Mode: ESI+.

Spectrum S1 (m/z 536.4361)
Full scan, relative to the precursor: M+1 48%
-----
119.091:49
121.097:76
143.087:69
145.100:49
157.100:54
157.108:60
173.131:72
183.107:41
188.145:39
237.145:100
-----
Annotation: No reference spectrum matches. No confident formula. tR 450 s. Collision energy 20.

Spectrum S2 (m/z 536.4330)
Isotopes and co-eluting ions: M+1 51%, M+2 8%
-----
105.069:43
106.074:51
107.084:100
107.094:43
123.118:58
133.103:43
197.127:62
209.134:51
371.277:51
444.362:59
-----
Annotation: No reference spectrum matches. No confident formula. Low-mass fragments fit 123.118 C9H15+. tR 454 s. Collision energy 20.

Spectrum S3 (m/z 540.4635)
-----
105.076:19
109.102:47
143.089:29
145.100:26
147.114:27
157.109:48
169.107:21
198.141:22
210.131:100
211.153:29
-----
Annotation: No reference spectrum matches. No confident formula. Low-mass fragments fit 109.102 C8H13+. tR 442 s. Collision energy 20.

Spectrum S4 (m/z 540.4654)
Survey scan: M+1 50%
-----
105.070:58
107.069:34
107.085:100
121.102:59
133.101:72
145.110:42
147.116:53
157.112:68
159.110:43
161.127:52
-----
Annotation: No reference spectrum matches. No confident formula. Low-mass fragments fit 107.069 C4H11O3+, 105.070 C8H9+. tR 438 s. Collision energy 20.

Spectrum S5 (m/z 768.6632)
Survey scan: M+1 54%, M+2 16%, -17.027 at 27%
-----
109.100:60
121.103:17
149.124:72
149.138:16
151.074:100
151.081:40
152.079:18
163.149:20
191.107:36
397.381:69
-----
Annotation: Best ion formula, uncertain: C53H86NO2+. Confidence 0.58. tR 429 s. Collision energy 20.
Chance of each structure for C53H82O2 [M+NH4]+: plastoquinol-9, CC(C)=CCCC(C)=CCCC(C)=CCCC(C)=CCCC(C)=CCCC(C)=CCCC(C)=CCCC(C)=CCCC(C)=CCc1cc(O)c(C)c(C)c1O 19% | something else 81%
Peak assignments: 109.100: C8H13+ | 151.074: C9H11O2+ | 163.149: C12H19+ | 191.107: C12H15O2+ | 397.381: C29H49+

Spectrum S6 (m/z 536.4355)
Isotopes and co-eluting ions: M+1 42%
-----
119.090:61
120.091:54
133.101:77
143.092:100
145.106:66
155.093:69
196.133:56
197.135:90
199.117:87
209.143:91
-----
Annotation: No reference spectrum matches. No confident formula. tR 449 s. Collision energy 20.

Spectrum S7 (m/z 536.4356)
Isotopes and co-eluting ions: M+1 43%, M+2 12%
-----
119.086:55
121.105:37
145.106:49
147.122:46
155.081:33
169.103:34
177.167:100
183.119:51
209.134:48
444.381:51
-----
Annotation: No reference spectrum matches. No confident formula. tR 447 s. Collision energy 20.

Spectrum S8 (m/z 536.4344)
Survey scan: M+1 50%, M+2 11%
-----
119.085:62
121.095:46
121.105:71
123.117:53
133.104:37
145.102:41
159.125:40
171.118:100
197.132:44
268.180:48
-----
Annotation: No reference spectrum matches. No confident formula. Low-mass fragments fit 145.102 C11H13+, 123.117 C9H15+. tR 453 s. Collision energy 20.

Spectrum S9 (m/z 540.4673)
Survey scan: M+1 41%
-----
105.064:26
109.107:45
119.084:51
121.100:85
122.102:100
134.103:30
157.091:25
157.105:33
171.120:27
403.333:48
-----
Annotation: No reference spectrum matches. No confident formula. Low-mass fragments fit 105.064 C3H9N2O2+. tR 440 s. Collision energy 20.

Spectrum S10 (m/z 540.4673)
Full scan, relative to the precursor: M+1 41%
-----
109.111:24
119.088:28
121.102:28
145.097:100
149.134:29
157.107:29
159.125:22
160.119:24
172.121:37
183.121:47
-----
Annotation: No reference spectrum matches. No confident formula. Low-mass fragments fit 149.134 C11H17+. tR 441 s. Collision energy 20.

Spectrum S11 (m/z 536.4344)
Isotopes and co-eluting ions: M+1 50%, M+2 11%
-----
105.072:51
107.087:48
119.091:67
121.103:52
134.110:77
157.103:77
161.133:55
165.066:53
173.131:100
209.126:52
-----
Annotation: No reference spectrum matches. No confident formula. Low-mass fragments fit 161.133 C12H17+, 107.087 C8H11+. tR 453 s. Collision energy 20.

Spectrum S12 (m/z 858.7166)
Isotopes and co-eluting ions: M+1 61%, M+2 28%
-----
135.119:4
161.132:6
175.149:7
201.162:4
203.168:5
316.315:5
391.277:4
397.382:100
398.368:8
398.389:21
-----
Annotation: [M+NH4]+ of C53H92O7; probably Sitoindoside II, CCCCCCCCC=CCCCCCCCC(=O)OCC1OC(OC2CCC3(C)C(=CCC4C3CCC3(C)C(C(C)CCC(CC)C(C)C)CCC43)C2)C(O)C(O)C1O or a near isomer. Class: Steroids and steroid derivatives. Confidence 0.75. tR 378 s. Collision energy 20.
Chance of each structure for C53H92O7 [M+NH4]+: Sitoindoside II, CCCCCCCCC=CCCCCCCCC(=O)OCC1OC(OC2CCC3(C)C(=CCC4C3CCC3(C)C(C(C)CCC(CC)C(C)C)CCC43)C2)C(O)C(O)C1O 43% | CCCCCCCCCC=CCCCCCCCC(=O)OCC1OC(OC2CCC3(C)C(=CCC4C3CCC3(C)C(C(C)CCC(C)C(C)C)CCC43)C2)C(O)C(O)C1O 4% | CCCCCCCCCCCCCCCCCCC(=O)OCC1OC(OC2CCC3(C)C(=CCC4C3CCC3(C)C(C(C)C=CC(C)C(C)C)CCC43)C2)C(O)C(O)C1O 3% | something else 50%
Peak assignments: 161.132: C12H17+ | 175.149: C13H19+ | 397.382: C29H49+

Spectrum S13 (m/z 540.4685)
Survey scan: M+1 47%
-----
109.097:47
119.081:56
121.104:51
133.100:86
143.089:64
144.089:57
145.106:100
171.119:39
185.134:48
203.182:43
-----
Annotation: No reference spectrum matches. No confident formula. tR 440 s. Collision energy 20.

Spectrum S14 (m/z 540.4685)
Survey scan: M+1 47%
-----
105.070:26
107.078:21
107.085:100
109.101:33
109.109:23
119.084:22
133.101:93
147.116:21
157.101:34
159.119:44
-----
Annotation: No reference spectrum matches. No confident formula. Low-mass fragments fit 105.070 C8H9+. tR 440 s. Collision energy 20.

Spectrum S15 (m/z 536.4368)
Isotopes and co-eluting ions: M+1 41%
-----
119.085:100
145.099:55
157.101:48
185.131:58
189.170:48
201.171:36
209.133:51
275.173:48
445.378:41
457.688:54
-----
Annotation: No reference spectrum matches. No confident formula. Precursor loses C3H9NO2 to 445.378. tR 448 s. Collision energy 20.

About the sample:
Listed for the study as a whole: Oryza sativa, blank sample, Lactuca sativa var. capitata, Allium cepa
Acquired on: Waters Xevo G2 Q-Tof
This injection: tissue: pericarp; organism: Diospyros kaki
Data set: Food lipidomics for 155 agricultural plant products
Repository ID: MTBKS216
